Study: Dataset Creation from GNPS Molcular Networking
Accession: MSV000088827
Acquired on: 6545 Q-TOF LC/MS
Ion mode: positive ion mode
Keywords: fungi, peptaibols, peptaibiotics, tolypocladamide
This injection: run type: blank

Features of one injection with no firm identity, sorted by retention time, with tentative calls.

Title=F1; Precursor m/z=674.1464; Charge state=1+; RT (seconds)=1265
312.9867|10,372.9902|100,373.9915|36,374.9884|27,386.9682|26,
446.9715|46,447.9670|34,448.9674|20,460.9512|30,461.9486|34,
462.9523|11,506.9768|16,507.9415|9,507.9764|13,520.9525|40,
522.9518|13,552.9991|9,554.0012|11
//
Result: Likely inorganic or metal-containing ion. Confidence 0.65.

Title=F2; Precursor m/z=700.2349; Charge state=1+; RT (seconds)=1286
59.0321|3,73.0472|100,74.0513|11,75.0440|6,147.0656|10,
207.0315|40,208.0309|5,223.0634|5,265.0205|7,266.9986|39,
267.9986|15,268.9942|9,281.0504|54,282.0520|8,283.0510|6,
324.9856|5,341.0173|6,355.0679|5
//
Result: Likely siloxane background ion. Confidence 0.95.

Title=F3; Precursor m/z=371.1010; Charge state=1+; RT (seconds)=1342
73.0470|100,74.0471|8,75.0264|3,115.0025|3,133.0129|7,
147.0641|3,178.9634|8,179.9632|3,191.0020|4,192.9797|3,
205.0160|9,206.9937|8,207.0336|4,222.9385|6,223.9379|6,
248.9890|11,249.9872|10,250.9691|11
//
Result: Likely siloxane background ion. Confidence 0.95.

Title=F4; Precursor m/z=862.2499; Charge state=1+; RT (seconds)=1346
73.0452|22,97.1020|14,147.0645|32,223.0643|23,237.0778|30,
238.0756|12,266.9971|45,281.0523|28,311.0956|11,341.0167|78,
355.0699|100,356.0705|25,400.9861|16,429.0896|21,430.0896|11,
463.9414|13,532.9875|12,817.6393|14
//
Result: By mass alone: 97.1020 C7H13+.

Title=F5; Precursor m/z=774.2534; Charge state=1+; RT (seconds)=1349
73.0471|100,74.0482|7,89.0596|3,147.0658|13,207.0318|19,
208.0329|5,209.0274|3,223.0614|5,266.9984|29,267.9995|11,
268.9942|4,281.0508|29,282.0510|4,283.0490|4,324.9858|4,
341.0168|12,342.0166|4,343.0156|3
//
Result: Likely siloxane background ion. Confidence 0.95.

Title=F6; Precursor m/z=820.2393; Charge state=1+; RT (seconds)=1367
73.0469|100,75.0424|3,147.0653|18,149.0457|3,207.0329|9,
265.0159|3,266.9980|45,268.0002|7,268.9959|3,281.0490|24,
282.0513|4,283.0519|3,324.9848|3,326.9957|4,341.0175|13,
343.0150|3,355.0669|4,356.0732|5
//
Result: Likely siloxane background ion. Confidence 0.95.

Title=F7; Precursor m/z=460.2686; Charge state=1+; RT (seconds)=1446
119.0854|100 [C9H11+],119.1428|10,135.0799|9 [C9H11O+],147.0642|5 [C6H11O4+],173.0979|15,
376.2390|12,380.3025|5,415.2097|10 [C24H31O6+ (loss of C2H7N)],416.2144|6,448.5103|5
//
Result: Tentative composition C26H38NO6+. Confidence 0.81.

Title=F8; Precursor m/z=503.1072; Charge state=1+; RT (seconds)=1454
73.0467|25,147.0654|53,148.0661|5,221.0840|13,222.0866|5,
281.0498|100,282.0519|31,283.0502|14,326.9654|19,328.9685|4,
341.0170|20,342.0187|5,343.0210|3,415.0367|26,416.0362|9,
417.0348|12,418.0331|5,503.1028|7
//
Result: Likely siloxane background ion. Confidence 0.95.

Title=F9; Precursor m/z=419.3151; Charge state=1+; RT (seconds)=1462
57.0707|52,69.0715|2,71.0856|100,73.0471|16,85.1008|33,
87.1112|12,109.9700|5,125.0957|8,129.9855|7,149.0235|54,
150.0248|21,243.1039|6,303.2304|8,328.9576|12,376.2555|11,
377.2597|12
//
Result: Ranked ion formulas (unconfirmed): C26H43O4+ 0.77. Top candidate: [M+H]+ of C26H42O4. Assuming C26H43O4+: main product ions: 303.2304 C20H31O2+, 149.0235 C8H5O3+, 125.0957 C8H13O+, 85.1008 C6H13+, 71.0856 C5H11+, 57.0707 C4H9+.

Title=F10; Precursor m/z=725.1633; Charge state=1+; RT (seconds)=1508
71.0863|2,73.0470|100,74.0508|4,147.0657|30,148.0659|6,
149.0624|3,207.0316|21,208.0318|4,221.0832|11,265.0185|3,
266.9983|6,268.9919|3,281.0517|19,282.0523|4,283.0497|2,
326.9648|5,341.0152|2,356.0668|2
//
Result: Likely siloxane background ion. Confidence 0.95.

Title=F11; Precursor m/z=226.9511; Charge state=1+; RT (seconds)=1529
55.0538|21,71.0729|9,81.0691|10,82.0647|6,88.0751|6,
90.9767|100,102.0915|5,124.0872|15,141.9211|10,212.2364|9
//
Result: Not annotated.

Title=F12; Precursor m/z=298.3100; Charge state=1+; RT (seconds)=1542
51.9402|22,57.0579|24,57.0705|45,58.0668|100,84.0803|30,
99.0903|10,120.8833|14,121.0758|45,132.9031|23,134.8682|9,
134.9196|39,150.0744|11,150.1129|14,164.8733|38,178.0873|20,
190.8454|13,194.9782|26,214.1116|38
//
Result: C19H40NO+; most likely C19H39NO as [M+H]+. No structure assigned. Some main peaks are unassigned, so the spectrum may be mixed.

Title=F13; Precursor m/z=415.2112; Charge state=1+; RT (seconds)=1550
100.1114|11,119.0851|100 [C9H11+],135.0802|24 [C9H11O+],141.0926|29,250.8105|24,
313.1897|10,330.7904|26,367.8033|16,387.8904|10,397.1917|8
//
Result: [M+H]+ of C24H30O6; a weak lead is Dimethyldibenzylidene sorbitol, Cc1ccc(C2OC3COC(c4ccc(C)c(C)c4)OC3C(C(O)CO)O2)cc1C or something close to it. Confidence 0.52.
Ranked candidates: Dimethyldibenzylidene sorbitol, Cc1ccc(C2OC3COC(c4ccc(C)c(C)c4)OC3C(C(O)CO)O2)cc1C as [M+H]+, p=0.23; CCc1ccc(C2OC3COC(c4ccc(CC)cc4)OC3C(C(O)CO)O2)cc1 as [M+H]+, p=0.15; Schizandrin, COc1cc2c(c(OC)c1OC)-c1c(cc(OC)c(OC)c1OC)CC(C)(O)C(C)C2 as [M+H-H2O]+, p=0.10; not listed, p=0.52

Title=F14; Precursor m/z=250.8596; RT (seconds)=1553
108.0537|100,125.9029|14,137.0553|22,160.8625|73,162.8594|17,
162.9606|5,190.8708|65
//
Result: Likely inorganic or metal-containing ion. Confidence 0.65.

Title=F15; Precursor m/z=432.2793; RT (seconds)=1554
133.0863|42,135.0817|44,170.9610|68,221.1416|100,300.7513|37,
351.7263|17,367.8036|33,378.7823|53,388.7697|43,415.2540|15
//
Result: Neutral losses: NH3 to 415.2540. By mass alone: 133.0863 C6H13O3+. Often a marker: 133.0863 (polyethylene glycol unit); isomers are possible.

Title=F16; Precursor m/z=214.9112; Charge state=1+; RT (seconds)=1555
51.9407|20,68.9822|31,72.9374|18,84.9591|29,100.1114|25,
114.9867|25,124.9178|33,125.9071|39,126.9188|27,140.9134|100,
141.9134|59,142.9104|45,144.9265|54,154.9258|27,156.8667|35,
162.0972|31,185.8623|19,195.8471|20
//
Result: Likely inorganic or metal-containing ion. Confidence 0.65.

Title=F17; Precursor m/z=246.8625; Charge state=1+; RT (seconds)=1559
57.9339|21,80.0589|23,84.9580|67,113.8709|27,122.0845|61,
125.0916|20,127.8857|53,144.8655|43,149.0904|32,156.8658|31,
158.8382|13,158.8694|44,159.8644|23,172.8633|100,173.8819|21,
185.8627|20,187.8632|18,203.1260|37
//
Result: Likely inorganic or metal-containing ion. Confidence 0.65.
